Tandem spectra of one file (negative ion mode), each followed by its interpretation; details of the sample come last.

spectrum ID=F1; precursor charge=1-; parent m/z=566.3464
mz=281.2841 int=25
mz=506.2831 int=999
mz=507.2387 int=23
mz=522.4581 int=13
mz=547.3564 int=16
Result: Ion formula probably C27H53NO9P-. Some main peaks are unassigned, so the spectrum may be mixed. RT 88.3 min. Energy setting: 35.

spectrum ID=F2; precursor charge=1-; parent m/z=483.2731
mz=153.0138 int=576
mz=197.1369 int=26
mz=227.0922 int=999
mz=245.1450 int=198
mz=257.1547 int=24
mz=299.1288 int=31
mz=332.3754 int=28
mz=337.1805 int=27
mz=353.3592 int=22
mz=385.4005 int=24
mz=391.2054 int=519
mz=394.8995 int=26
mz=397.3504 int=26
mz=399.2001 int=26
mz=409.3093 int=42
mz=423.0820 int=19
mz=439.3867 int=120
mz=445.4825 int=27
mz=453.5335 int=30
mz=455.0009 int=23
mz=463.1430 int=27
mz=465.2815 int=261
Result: Ion formula probably C22H44O9P-. A better scan would help confirm this. Some main peaks are unassigned, so the spectrum may be mixed. RT 88.1 min. Energy setting: 35.

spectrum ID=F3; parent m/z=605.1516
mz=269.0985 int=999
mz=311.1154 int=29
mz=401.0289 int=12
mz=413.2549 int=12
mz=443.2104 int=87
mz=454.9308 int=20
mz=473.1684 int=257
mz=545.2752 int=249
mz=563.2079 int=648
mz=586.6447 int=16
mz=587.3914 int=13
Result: Ion formula probably C28H29O15-. A better scan would help confirm this. Some main peaks are unassigned, so the spectrum may be mixed. RT 88.1 min. Energy setting: 35.

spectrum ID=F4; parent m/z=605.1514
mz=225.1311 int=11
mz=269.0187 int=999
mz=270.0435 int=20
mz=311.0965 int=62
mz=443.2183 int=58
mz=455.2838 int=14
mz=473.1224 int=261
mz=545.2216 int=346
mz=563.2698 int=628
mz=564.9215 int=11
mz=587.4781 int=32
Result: Ion formula probably C28H29O15-. A better scan would help confirm this. Some main peaks are unassigned, so the spectrum may be mixed. RT 88.2 min. Energy setting: 35.

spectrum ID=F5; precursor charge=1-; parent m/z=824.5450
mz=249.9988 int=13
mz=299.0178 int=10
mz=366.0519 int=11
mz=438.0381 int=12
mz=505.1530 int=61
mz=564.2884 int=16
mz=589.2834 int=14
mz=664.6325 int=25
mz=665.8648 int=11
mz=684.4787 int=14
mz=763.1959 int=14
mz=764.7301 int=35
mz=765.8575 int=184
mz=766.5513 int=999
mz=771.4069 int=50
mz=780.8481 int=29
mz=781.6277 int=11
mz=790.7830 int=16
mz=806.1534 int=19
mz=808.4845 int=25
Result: Tentatively the lipid PC 36:5 (C44H78NO8P, [M+HCOO]-). RT 88.1 min. Energy setting: 35.
Assigned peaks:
766.5513 = C44H79O8P-•

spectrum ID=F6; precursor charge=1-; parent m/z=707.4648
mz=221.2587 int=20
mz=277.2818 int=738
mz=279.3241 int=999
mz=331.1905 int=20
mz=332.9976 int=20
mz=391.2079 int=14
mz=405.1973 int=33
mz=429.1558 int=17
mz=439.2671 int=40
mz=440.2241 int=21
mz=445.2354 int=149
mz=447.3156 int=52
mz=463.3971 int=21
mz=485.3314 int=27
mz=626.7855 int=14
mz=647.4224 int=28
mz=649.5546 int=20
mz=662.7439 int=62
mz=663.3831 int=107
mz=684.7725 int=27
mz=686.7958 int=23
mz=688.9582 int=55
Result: Ion formula probably C38H69NaO8P-. This ion alone may not settle the call. Some main peaks are unassigned, so the spectrum may be mixed. RT 88.1 min. Energy setting: 35.

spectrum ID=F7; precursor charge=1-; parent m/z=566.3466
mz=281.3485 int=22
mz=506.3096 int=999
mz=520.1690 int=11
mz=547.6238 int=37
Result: Ion formula probably C27H53NO9P-. A better scan would help confirm this. Some main peaks are unassigned, so the spectrum may be mixed. RT 88.3 min. Energy setting: 35.

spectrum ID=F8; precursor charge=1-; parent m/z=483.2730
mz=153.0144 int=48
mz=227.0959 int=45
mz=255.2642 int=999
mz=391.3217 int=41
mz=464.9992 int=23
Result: Ion formula probably C22H44O9P-. A better scan would help confirm this. Some main peaks are unassigned, so the spectrum may be mixed. RT 88.2 min. Energy setting: 35.

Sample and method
Listed for the study as a whole: Petroselinum crispum, blank sample
Instrument: LTQ-FT (Thermo Fisher Scientific)
This injection: cultivar: Paramount; organism: Petroselinum crispum; treatment: greenhouse grown, 34S labeled
Title: LC-MS analysis of parsley
Repository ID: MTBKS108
